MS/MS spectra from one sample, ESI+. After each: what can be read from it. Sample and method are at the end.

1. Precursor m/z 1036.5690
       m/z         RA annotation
    83.049        999   C5H7O+
    97.065        408   C6H9O+
   183.102        282 C10H15O3+
   101.060        199  C5H9O2+
    69.034        192   C4H5O+
   169.086        176 C9H13O3+
    69.070        161    C5H9+
   197.118        139 C11H17O3+
   115.076         96 C6H11O2+
    55.055         88    C4H7+
   201.112         66 C10H17O4+
   187.097         41 C9H15O4+
   301.163         29
Assignment: Tentative composition C50H86NO21+. tR 5.1 min.

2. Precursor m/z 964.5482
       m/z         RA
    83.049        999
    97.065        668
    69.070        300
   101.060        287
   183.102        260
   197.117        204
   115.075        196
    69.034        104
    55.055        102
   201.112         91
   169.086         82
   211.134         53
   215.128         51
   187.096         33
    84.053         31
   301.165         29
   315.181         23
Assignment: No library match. No confident formula. By mass alone: 83.049 C5H7O+, 69.070 C5H9+, 69.034 C4H5O+, 55.055 C4H7+. tR 5.2 min.

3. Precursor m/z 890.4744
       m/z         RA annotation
    83.049        999   C5H7O+
   183.102        201 C10H15O3+
   169.086        167 C9H13O3+
    69.034        133   C4H5O+
   101.060        107  C5H9O2+
    55.055         53    C4H7+
    84.053         26
   187.096         24
   269.138         23
Assignment: Tentative composition C43H72NO18+. tR 5.2 min.

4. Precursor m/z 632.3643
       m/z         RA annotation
    83.049        999   C5H7O+
   183.102        247 C10H15O3+
   115.076        112 C6H11O2+
    55.055         72    C4H7+
   101.060         57  C5H9O2+
    97.065         28
Assignment: Tentative composition C31H54NO12+. This ion alone may not settle the call. tR 5.2 min.

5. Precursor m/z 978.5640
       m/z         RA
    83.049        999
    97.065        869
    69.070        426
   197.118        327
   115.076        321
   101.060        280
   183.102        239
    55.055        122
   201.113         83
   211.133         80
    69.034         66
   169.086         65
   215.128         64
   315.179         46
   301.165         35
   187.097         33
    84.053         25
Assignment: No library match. No confident formula. By mass alone: 83.049 C5H7O+, 69.070 C5H9+, 69.034 C4H5O+, 55.055 C4H7+. tR 5.3 min.

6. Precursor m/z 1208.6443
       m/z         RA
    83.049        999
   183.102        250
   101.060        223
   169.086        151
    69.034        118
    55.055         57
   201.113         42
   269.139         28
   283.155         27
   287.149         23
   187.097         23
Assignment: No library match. No confident formula. By mass alone: 83.049 C5H7O+, 69.034 C4H5O+, 55.055 C4H7+. tR 5.3 min.

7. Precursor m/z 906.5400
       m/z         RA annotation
    97.065        999   C6H9O+
    83.049        542   C5H7O+
   115.076        483 C6H11O2+
    69.070        413    C5H9+
   197.118        306 C11H17O3+
   101.060        227  C5H9O2+
   215.129        110 C11H19O4+
    55.055         64    C4H7+
   211.133         64 C12H19O3+
   183.102         60 C10H15O3+
    73.029         48  C3H5O2+
   580.205         35
   315.177         35
   371.447         32
   337.195         30
    84.053         30
   188.109         29
   169.106         28
   612.299         27
    58.064         24
Assignment: Tentative composition C45H80NO17+. tR 5.4 min.

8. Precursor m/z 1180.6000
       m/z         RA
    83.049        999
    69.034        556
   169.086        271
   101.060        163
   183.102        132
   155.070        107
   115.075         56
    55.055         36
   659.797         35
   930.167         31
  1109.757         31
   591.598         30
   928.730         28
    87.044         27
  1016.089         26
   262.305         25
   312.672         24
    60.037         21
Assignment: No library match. No confident formula. By mass alone: 83.049 C5H7O+, 69.034 C4H5O+. tR 5.4 min.

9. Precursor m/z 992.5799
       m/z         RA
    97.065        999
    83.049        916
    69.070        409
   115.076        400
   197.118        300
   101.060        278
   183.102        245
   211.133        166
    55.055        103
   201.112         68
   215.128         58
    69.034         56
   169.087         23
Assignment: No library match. No confident formula. By mass alone: 69.070 C5H9+, 69.034 C4H5O+, 55.055 C4H7+. tR 5.4 min.

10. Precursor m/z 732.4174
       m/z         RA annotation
    83.049        999   C5H7O+
   183.102        256 C10H15O3+
   115.075        105 C6H11O2+
   101.060         66  C5H9O2+
    55.055         47    C4H7+
    84.053         28
Assignment: Tentative composition C31H67NNaO14S+. This ion alone may not settle the call. tR 5.4 min.

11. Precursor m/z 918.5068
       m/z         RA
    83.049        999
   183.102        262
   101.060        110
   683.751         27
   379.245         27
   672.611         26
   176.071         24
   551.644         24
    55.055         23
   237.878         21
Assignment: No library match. No confident formula. By mass alone: 101.060 C5H9O2+, 83.049 C5H7O+. tR 5.4 min.

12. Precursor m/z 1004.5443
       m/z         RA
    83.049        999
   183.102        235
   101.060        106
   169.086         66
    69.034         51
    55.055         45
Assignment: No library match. No confident formula. By mass alone: 101.060 C5H9O2+, 83.049 C5H7O+, 69.034 C4H5O+. tR 5.5 min.

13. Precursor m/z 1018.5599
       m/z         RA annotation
    83.049        999   C5H7O+
   183.102        361 C10H15O3+
   101.060        101  C5H9O2+
    55.055         30
   201.111         23
   301.165         21
Assignment: Tentative composition C50H84NO20+. tR 5.6 min.

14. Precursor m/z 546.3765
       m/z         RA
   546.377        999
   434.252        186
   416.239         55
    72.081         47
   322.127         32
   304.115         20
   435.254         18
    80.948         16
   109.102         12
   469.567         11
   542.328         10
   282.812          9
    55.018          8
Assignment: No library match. Candidate ion formulas, none certain: C25H57NO9P+, score 0.08. By mass alone: 109.102 C8H13+, 72.081 C4H10N+. tR 5.7 min.

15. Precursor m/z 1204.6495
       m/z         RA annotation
    83.049        999   C5H7O+
   183.102        363 C10H15O3+
   101.060        107  C5H9O2+
   169.086         50 C9H13O3+
   580.367         41
   201.112         32
   668.101         31
   324.188         29
   704.103         29
   747.241         28
    55.055         25
Assignment: Tentative composition C59H98NO24+. tR 5.7 min.
Possible structures for C59H94O24 [M+NH4]+ (probability): C=C1CCC2(C(=O)OC3OC(COC4OC(CO)C(OC5OC(C)C(O)C(O)C5O)C(O)C4C)C(O)C(O)C3O)CCC3(C)C(=CCC4C5(C)CCC(OC6OCC(O)C(O)C6OC6OC(C)C(O)C(O)C6O)C(C)(C)C5CCC43C)C2C1: 0.42 | not listed: 0.58

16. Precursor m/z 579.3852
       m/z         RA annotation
   579.388        999 C31H56NaO8+ (precursor)
   467.263        219 C23H40NaO8+
   280.320         62
    80.948         60
   147.831         53
   189.781         48
   123.116         48   C9H15+
Assignment: Ion C31H56NaO8+, likely [M+Na]+ of C31H56O8; structure open. This ion alone may not settle the call. tR 5.9 min.

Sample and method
Source given for the study: environmental samples
MS platform: Q Exactive
Preparation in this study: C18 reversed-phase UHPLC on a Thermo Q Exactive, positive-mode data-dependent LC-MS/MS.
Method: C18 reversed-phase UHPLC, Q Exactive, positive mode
Dataset: EMP 500 Metabolomics
Accession: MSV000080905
